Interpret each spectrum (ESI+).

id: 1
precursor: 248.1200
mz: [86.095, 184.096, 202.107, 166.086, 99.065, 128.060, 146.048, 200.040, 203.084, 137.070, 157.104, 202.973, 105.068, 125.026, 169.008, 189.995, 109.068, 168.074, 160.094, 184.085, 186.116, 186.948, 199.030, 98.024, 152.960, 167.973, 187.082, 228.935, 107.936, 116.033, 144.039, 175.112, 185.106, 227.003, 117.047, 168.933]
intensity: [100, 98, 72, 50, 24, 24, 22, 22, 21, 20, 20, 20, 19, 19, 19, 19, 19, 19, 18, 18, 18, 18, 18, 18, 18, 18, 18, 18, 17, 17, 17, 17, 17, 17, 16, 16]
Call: Small ions: 116.033 C4H6NO3+, 86.095 C5H12N+. Often a marker: 86.095 (leucine or isoleucine immonium); isomers are possible. Formula: undetermined. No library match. RT = 445 s

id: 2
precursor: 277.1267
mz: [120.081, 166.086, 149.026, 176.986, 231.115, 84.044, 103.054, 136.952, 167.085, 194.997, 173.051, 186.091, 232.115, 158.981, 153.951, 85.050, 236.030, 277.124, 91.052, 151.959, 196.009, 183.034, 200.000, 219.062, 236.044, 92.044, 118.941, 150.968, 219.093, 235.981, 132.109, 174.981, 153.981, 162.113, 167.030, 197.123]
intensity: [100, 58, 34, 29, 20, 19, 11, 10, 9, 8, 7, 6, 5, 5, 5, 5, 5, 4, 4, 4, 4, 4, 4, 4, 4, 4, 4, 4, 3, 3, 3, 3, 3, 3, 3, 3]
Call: Candidate ion formulas, none certain: C11H21N2O4S+ 0.09. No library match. RT = 464 s

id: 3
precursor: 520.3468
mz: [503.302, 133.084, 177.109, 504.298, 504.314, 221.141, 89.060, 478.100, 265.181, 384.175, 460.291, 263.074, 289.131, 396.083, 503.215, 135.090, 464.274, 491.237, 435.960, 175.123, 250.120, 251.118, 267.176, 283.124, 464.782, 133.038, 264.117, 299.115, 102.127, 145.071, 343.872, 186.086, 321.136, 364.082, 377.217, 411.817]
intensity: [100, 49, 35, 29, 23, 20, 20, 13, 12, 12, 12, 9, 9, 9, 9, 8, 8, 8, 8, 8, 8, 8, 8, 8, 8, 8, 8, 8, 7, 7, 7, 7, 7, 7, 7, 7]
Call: Small ions: 102.127 C6H16N+, 89.060 C4H9O2+. Often a marker: 89.060 (polyethylene glycol unit); isomers are possible. Formula: undetermined. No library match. RT = 467 s

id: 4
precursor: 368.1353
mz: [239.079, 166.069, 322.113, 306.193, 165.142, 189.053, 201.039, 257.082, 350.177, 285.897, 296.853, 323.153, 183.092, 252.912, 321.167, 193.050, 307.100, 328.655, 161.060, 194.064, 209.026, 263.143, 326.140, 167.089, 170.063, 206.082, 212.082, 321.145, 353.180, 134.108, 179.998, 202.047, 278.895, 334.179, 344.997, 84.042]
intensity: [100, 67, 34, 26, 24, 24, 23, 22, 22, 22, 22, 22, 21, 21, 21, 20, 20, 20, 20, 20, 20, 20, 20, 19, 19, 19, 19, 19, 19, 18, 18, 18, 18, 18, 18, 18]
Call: Precursor loses C6H10O5 to 206.082. Formula: undetermined. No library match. RT = 481 s

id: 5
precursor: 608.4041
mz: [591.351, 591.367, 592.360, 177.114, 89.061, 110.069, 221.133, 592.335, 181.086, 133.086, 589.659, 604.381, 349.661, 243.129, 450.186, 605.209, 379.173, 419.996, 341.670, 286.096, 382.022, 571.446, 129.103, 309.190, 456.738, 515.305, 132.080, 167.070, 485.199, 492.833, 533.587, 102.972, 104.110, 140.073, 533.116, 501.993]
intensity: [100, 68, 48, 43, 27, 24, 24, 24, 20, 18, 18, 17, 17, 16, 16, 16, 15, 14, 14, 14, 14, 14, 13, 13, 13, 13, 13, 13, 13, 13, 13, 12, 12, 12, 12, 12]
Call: Small ions: 140.073 C7H10NO2+, 89.061 C4H9O2+. Often a marker: 89.061 (polyethylene glycol unit); isomers are possible. Formula: undetermined. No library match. RT = 485 s

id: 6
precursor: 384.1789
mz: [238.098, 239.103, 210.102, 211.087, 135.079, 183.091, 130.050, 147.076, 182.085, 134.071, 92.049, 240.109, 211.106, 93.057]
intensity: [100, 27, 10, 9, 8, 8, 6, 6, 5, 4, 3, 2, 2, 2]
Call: Candidate ion formulas, none certain: C17H26N3O7+ 0.13. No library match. RT = 488 s

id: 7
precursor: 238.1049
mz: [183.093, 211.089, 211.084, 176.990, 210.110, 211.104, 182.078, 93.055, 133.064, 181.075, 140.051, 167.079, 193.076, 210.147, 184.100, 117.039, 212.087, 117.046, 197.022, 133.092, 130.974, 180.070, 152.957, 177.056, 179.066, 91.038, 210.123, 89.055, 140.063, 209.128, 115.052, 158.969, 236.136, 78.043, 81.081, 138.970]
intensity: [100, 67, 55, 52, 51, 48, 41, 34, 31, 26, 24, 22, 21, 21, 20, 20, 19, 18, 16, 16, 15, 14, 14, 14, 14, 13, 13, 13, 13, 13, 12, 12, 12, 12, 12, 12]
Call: Precursor loses CO to 210.110. Small ions: 91.038 C3H7O3+. Formula: undetermined. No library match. RT = 489 s

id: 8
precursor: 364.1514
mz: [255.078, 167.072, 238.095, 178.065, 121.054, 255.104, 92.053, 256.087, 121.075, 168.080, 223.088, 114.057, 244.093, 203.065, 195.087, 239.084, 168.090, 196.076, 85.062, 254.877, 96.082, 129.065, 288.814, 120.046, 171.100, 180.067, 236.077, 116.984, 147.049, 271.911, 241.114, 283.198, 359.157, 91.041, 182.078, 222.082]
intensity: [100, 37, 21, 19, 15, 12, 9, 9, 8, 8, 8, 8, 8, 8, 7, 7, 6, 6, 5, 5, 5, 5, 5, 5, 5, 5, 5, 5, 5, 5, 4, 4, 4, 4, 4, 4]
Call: Small ions: 114.057 C5H8NO2+, 96.082 C6H10N+. Formula: undetermined. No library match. RT = 492 s
